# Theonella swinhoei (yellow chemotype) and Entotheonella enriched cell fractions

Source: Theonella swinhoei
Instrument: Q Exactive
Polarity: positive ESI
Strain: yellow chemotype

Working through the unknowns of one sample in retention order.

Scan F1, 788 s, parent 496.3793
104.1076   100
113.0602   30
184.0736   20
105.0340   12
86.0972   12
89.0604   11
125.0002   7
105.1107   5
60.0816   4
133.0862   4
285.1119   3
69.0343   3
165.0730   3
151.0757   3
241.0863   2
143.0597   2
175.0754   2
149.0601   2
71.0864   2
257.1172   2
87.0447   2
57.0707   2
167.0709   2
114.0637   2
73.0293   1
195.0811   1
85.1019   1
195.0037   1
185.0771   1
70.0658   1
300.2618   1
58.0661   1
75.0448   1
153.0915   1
Probably LPC O-17:0, C25H54NO6P, as [M+H]+. Estimated probability 0.75.
Assigned peaks: 86.0972 C5H12N+; 104.1076 C5H14NO+; 105.0340 C7H5O+; 113.0602 C6H9O2+; 125.0002 C2H6O4P+; 184.0736 C5H15NO4P+

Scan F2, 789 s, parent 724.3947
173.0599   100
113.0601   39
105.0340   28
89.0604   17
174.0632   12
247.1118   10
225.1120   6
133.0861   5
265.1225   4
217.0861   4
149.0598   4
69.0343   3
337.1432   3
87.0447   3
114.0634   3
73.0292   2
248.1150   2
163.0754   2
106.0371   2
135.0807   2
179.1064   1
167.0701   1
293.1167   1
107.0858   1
By mass alone: 113.0601 C6H9O2+, 89.0604 C4H9O2+. No formula scored well. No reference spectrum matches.

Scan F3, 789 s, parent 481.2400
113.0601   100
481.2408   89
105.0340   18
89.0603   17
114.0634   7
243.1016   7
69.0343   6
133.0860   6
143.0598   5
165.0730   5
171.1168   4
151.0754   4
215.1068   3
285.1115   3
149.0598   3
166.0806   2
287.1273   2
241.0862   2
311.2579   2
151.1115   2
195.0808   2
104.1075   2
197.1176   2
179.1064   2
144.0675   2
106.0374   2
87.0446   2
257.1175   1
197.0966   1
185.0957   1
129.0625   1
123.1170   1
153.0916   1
By mass alone: 113.0601 C6H9O2+, 89.0603 C4H9O2+, 69.0343 C4H5O+. No formula scored well. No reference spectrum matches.

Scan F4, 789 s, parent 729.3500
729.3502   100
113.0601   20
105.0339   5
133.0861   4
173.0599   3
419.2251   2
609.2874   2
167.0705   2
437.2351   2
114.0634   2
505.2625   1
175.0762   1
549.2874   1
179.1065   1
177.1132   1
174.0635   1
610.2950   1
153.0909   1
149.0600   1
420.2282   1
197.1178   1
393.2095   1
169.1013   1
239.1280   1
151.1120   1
Tentative formulas, best first: C39H53O13+ 0.69. If right, neutral C39H52O13, [M+H]+. If C39H53O13+: fragment formulas: 609.2874 C38H41O7+, 549.2874 C33H41O7+, 505.2625 C31H37O6+, 437.2351 C27H33O5+, 419.2251 C27H31O4+, 175.0762 C11H11O2+, 173.0599 C11H9O2+, 167.0705 C9H11O3+, 113.0601 C6H9O2+, 105.0339 C7H5O+. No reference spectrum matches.

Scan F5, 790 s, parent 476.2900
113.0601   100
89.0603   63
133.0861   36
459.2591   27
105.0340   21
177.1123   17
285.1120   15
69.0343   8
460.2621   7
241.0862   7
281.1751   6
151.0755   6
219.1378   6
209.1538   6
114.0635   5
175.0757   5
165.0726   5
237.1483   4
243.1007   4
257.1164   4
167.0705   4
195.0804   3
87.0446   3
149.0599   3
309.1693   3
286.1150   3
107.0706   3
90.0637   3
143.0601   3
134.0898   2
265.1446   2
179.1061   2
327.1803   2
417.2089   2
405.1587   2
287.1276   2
By mass alone: 113.0601 C6H9O2+, 89.0603 C4H9O2+, 69.0343 C4H5O+. No formula scored well. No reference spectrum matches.

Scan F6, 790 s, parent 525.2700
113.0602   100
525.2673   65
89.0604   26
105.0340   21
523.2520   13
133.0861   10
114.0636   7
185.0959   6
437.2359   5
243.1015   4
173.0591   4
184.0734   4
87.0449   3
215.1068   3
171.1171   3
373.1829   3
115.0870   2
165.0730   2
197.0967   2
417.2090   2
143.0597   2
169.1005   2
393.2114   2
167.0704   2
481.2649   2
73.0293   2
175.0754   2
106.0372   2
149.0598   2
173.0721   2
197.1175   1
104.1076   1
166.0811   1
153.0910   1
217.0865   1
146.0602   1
By mass alone: 113.0602 C6H9O2+, 89.0604 C4H9O2+. No formula scored well. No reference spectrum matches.

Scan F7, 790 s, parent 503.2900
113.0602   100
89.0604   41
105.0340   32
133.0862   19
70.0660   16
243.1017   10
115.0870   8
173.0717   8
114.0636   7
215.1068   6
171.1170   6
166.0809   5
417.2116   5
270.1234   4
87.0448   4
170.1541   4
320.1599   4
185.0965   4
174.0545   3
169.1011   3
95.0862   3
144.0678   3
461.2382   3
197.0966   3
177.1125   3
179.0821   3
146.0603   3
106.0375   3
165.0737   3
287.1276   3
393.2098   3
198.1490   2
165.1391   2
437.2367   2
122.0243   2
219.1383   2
By mass alone: 171.1170 C13H15+, 115.0870 C5H11N2O+, 113.0602 C6H9O2+, 89.0604 C4H9O2+, 70.0660 C4H8N+. Tentative formulas, best first: C23H43N4O6S+ 0.09. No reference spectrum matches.

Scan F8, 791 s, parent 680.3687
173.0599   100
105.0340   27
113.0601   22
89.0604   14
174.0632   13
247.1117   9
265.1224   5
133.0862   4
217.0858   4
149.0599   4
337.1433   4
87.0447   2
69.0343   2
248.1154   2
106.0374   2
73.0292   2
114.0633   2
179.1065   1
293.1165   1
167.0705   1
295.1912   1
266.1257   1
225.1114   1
By mass alone: 113.0601 C6H9O2+, 89.0604 C4H9O2+. No formula scored well. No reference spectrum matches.

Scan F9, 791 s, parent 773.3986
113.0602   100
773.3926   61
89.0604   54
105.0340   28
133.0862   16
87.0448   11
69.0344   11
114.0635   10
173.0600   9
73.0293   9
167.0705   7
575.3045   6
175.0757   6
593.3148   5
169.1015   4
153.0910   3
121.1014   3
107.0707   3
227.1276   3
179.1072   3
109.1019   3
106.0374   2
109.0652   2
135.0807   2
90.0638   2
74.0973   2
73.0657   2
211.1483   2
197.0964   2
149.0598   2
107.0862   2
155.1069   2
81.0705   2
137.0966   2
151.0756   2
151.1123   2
By mass alone: 113.0602 C6H9O2+, 89.0604 C4H9O2+, 87.0448 C4H7O2+, 73.0293 C3H5O2+, 69.0344 C4H5O+. No formula scored well. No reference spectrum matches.

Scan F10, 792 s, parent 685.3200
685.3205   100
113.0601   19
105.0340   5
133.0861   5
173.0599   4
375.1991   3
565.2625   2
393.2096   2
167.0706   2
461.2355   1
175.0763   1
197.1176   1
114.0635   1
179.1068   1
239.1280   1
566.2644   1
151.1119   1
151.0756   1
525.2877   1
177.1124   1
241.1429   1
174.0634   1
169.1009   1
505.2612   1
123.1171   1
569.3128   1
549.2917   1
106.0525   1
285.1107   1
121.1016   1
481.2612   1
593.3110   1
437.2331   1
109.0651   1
By mass alone: 113.0601 C6H9O2+. Tentative formulas, best first: C35H50NaO12+ 0.11. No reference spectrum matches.

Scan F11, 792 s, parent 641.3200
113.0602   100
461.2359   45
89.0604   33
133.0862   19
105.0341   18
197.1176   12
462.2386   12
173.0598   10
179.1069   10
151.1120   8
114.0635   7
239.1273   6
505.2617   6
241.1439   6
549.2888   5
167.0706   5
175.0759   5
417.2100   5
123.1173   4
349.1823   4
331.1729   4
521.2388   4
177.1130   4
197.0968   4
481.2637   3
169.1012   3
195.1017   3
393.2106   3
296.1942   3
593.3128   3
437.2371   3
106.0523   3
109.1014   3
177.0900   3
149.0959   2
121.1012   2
By mass alone: 113.0602 C6H9O2+, 89.0604 C4H9O2+. No formula scored well. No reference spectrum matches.

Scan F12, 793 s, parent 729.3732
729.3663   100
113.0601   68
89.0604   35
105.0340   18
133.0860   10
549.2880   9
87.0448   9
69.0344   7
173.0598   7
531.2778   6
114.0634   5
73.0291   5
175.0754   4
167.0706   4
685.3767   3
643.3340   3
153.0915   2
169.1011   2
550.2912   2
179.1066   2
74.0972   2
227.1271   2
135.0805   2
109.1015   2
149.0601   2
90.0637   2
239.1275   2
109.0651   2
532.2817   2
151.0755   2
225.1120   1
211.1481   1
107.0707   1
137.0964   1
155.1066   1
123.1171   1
By mass alone: 113.0601 C6H9O2+, 89.0604 C4H9O2+, 87.0448 C4H7O2+, 73.0291 C3H5O2+, 69.0344 C4H5O+. No formula scored well. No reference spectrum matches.

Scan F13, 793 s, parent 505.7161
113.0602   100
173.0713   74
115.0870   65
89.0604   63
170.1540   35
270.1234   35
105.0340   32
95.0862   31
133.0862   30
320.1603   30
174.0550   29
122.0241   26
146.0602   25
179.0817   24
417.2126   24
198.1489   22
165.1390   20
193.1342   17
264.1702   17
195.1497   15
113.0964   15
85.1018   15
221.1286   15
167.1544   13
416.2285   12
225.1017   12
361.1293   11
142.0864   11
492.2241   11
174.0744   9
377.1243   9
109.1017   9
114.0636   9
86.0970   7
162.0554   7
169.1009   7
By mass alone: 169.1009 C13H13+, 167.1544 C10H19N2+, 165.1390 C10H17N2+, 115.0870 C5H11N2O+, 113.0602 C6H9O2+, 109.1017 C8H13+, 95.0862 C7H11+, 89.0604 C4H9O2+, 86.0970 C5H12N+, 85.1018 C6H13+. No formula scored well. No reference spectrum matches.

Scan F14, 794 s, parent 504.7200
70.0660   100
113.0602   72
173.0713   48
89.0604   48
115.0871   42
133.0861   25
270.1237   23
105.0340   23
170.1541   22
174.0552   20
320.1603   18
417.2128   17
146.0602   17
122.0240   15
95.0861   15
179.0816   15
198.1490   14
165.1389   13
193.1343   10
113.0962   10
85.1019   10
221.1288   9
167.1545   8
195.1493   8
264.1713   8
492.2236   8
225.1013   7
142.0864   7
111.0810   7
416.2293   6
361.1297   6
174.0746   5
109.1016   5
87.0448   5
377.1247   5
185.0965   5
By mass alone: 167.1545 C10H19N2+, 165.1389 C10H17N2+, 115.0871 C5H11N2O+, 113.0602 C6H9O2+, 111.0810 C7H11O+, 109.1016 C8H13+, 95.0861 C7H11+, 89.0604 C4H9O2+, 87.0448 C4H7O2+, 85.1019 C6H13+, 70.0660 C4H8N+. No formula scored well. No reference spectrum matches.

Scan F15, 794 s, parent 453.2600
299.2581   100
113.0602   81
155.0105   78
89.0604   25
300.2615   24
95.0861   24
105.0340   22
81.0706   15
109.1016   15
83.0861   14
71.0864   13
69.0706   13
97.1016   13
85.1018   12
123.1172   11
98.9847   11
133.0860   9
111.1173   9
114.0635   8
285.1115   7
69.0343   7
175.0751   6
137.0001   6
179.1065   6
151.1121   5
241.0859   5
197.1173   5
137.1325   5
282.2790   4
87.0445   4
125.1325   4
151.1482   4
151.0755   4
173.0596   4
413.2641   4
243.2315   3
By mass alone: 123.1172 C9H15+, 113.0602 C6H9O2+, 111.1173 C8H15+, 109.1016 C8H13+, 97.1016 C7H13+, 95.0861 C7H11+, 89.0604 C4H9O2+, 85.1018 C6H13+, 83.0861 C6H11+, 81.0706 C6H9+, 71.0864 C5H11+, 69.0706 C5H9+, 69.0343 C4H5O+. Tentative formulas, best first: C21H42O8P+ 0.13. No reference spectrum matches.

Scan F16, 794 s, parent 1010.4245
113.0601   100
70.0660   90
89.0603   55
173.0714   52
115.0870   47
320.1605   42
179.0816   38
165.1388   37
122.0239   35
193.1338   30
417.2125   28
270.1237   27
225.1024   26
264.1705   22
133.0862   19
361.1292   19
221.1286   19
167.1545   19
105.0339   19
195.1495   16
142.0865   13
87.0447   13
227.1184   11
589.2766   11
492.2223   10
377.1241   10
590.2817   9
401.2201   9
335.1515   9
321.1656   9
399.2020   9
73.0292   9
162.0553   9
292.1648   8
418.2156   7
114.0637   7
By mass alone: 167.1545 C10H19N2+, 165.1388 C10H17N2+, 115.0870 C5H11N2O+, 113.0601 C6H9O2+, 89.0603 C4H9O2+, 87.0447 C4H7O2+, 73.0292 C3H5O2+, 70.0660 C4H8N+. No formula scored well. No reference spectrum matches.
